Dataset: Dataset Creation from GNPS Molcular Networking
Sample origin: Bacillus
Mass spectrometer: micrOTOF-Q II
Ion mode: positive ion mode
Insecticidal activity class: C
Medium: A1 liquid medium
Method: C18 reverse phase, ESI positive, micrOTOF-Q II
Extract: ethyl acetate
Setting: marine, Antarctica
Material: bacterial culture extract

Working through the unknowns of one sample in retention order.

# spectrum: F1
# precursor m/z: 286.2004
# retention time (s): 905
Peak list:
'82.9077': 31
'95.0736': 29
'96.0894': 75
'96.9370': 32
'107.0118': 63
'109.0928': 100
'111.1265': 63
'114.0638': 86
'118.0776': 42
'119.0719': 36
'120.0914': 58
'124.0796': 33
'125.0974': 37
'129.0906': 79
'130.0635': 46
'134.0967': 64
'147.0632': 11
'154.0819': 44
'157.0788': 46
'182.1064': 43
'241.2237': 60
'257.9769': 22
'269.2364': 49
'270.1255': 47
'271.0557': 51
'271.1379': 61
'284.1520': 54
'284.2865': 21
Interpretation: Fragments with one fitting formula: 125.0974 C8H13O+.

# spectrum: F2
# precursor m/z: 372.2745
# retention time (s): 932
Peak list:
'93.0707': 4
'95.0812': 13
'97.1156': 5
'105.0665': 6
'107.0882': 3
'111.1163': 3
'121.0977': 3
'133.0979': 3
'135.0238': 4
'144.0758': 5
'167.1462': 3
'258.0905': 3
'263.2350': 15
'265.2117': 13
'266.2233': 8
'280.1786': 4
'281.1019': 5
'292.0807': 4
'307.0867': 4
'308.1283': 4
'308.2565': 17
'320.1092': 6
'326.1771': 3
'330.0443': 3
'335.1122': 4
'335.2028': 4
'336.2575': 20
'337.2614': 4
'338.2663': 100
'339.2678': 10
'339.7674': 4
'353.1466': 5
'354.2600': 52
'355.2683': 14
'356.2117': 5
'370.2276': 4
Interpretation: Best ion formula, uncertain: C20H38NO5+.

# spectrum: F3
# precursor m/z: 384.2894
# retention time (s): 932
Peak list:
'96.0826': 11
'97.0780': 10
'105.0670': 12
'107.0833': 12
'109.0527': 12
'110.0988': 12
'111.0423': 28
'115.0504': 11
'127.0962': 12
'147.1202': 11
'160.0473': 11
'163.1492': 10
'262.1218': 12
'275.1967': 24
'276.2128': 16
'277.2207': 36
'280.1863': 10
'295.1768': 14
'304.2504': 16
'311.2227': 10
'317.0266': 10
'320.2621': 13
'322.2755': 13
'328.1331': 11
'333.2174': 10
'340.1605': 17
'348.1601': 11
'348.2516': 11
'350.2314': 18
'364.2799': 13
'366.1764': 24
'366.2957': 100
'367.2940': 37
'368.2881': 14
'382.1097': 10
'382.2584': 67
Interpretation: Mass differences fit HF to 364.2799. Fragments with one fitting formula: 163.1492 C12H19+.

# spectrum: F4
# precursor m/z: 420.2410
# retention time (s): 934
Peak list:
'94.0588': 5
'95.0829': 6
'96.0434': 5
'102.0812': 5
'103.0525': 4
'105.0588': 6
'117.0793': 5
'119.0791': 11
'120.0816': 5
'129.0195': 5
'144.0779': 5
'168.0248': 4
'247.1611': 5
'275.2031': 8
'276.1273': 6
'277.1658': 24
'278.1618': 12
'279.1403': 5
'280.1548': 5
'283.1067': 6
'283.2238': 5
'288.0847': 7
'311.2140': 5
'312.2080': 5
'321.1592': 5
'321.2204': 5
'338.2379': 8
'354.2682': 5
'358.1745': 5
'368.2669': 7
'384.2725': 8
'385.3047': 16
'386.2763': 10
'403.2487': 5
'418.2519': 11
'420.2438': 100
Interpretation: Fragments with one fitting formula: 119.0791 C4H11N2O2+.

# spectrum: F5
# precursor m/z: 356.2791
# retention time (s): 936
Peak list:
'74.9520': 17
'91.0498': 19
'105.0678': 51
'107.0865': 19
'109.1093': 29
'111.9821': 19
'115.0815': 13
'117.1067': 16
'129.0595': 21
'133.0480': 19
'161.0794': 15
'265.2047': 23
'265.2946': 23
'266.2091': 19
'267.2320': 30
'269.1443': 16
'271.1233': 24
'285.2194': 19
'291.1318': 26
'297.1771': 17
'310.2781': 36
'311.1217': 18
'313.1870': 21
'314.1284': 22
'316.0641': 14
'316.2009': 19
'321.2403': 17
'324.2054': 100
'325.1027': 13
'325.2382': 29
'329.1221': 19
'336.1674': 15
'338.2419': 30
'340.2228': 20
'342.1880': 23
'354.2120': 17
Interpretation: Best ion formula, uncertain: C20H38NO4+. This ion alone may not settle the call. Much of the strong signal is not assigned to this ion.

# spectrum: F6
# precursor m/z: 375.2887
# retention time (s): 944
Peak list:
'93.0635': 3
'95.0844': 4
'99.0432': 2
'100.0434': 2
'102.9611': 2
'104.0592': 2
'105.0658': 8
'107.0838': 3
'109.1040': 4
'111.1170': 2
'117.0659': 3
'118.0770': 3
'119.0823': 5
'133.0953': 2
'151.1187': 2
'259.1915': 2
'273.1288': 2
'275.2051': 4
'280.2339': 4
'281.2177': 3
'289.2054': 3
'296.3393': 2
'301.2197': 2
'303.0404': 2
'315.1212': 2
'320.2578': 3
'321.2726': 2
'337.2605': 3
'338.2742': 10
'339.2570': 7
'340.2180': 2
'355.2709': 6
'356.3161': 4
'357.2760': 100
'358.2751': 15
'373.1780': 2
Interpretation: Ion C24H39O3+, likely [M+H]+ of C24H38O3; structure open. Likely class: Steroids and steroid derivatives. Estimated probability 0.83.
Assigned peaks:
- 95.0844: C7H11+
- 357.2760: C24H37O2+ (loss of H2O)

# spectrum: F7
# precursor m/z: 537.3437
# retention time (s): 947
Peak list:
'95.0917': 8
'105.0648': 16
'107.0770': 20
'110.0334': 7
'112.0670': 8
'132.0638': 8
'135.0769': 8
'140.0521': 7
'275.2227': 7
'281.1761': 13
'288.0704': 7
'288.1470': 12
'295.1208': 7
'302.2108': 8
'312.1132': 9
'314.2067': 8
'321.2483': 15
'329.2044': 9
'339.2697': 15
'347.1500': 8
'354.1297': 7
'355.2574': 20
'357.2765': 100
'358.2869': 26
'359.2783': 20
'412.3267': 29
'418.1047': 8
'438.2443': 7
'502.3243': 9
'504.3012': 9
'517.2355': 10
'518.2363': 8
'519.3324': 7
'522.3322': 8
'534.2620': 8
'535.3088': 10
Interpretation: Best ion formula, uncertain: C30H49O8+. Estimated probability 0.59.
Assigned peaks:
- 275.2227: C15H31O4+
- 281.1761: C16H25O4+
- 339.2697: C24H35O+ (loss of C6H14O7)
- 355.2574: C24H35O2+ (loss of C6H14O6)
- 357.2765: C24H37O2+ (loss of C6H12O6)
- 519.3324: C30H47O7+ (loss of H2O)

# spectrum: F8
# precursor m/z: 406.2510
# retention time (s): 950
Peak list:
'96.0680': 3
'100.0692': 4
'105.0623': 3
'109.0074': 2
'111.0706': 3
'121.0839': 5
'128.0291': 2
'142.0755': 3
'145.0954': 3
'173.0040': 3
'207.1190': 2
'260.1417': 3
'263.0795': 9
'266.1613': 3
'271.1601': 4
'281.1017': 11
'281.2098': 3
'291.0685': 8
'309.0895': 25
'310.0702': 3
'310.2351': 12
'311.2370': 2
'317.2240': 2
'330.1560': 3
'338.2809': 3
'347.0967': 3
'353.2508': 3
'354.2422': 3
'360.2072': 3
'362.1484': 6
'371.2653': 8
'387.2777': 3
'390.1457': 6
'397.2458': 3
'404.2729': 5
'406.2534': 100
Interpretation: Mass differences fit C2H6O to 360.2072. Fragments with one fitting formula: 121.0839 C5H13O3+.

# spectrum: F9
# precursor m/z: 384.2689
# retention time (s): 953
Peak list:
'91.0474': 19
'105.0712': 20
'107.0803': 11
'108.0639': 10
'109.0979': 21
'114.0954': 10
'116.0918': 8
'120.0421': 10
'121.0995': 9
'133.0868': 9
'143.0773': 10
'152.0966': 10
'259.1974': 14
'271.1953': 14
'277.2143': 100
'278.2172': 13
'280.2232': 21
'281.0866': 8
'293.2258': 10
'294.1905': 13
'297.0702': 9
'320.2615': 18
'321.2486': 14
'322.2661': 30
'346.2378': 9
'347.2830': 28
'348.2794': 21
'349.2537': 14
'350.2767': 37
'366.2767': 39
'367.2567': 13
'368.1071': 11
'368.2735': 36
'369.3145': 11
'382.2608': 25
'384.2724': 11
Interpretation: Mass differences fit H2S to 350.2767. Fragments with one fitting formula: 108.0639 C3H10NO3+.

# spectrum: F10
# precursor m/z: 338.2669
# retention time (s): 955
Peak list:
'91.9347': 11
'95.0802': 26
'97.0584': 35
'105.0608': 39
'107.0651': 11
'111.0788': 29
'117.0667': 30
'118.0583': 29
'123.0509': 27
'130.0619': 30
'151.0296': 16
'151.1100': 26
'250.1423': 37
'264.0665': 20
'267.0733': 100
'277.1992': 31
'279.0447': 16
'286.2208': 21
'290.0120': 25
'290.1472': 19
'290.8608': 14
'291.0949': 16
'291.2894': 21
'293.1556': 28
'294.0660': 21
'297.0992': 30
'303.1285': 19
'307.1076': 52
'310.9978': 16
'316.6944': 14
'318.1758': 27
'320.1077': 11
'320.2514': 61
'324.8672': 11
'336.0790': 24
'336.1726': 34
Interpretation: Best ion formula, uncertain: C20H36NO3+. This ion alone may not settle the call. Much of the strong signal is not assigned to this ion.

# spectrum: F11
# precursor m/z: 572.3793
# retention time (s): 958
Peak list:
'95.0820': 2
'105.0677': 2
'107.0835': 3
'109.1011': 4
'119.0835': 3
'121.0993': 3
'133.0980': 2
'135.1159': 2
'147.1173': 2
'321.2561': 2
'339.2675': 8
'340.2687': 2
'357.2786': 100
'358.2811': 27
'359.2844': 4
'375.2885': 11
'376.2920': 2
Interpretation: Composition C30H54NO9+; not identified further. Much of the strong signal is not assigned to this ion.

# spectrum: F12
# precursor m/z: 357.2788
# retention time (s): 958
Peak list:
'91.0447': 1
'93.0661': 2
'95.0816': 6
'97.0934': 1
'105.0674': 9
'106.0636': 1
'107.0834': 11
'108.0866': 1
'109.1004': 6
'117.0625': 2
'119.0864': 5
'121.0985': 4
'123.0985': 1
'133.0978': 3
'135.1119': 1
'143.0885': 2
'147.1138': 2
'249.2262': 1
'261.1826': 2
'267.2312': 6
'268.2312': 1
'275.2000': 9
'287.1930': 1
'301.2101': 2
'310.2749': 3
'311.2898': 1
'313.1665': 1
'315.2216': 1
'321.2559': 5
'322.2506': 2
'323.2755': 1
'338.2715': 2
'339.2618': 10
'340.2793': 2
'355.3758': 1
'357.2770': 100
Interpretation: Best ion formula, uncertain: C24H37O2+. This ion alone may not settle the call.

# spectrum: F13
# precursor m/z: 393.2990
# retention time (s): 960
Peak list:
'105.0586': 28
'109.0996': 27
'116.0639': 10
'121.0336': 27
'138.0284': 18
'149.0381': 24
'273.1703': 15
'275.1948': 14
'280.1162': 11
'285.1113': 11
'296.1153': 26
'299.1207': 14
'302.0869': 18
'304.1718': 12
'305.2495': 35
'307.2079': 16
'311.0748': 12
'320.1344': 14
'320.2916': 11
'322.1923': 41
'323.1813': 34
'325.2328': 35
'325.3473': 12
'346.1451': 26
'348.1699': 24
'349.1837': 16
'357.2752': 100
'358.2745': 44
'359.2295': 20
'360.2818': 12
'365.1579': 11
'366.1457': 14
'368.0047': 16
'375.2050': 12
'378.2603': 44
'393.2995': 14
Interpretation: Best ion formula, uncertain: C24H41O4+. Much of the strong signal is not assigned to this ion.

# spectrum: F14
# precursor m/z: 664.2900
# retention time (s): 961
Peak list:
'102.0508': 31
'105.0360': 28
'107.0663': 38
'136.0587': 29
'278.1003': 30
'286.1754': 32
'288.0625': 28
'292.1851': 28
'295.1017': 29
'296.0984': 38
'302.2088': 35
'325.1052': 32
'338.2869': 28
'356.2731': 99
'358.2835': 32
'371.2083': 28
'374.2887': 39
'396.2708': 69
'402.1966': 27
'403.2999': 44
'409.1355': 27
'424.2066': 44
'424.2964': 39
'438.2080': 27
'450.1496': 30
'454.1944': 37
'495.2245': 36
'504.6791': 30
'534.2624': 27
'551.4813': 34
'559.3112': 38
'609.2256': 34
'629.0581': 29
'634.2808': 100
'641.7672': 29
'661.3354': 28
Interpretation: Mass differences fit CH2O to 634.2808.

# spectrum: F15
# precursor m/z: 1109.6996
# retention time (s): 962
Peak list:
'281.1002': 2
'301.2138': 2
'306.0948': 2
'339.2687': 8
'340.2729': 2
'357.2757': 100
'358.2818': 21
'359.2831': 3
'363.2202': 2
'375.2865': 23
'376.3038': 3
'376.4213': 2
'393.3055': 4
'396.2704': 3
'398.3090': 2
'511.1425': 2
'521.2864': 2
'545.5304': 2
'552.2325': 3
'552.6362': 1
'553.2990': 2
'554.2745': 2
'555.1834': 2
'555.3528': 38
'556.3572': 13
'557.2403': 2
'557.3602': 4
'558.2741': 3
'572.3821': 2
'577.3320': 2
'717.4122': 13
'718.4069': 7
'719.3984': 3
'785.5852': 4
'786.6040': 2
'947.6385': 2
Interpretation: Ion C60H101O18+, likely [2M+H]+ of C30H50O9; structure open. This ion alone may not settle the call. Estimated probability 0.80.
Assigned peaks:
- 339.2687: C24H35O+
- 357.2757: C24H37O2+
- 375.2865: C24H39O3+
- 717.4122: C40H61O11+

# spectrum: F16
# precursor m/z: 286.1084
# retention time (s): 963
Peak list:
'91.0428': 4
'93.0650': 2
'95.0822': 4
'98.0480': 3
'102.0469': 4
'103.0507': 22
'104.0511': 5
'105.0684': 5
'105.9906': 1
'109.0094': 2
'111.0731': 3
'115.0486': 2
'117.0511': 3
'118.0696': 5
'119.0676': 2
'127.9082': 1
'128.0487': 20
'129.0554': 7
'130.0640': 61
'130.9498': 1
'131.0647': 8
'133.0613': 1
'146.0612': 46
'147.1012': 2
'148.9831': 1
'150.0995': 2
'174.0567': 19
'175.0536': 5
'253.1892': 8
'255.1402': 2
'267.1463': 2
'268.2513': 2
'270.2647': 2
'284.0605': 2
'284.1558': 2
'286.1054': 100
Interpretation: Best ion formula, uncertain: C16H16NO4+. Estimated probability 0.54.
Assigned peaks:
- 105.0684: C8H9+ (loss of C8H7NO4)
- 128.0487: C9H6N+ (loss of C7H10O4)
- 129.0554: C6H9O3+ (loss of C10H7NO)
- 130.0640: C9H8N+ (loss of C7H8O4)
- 146.0612: C9H8NO+ (loss of C7H8O3)
- 286.1054: C16H16NO4+ (precursor)
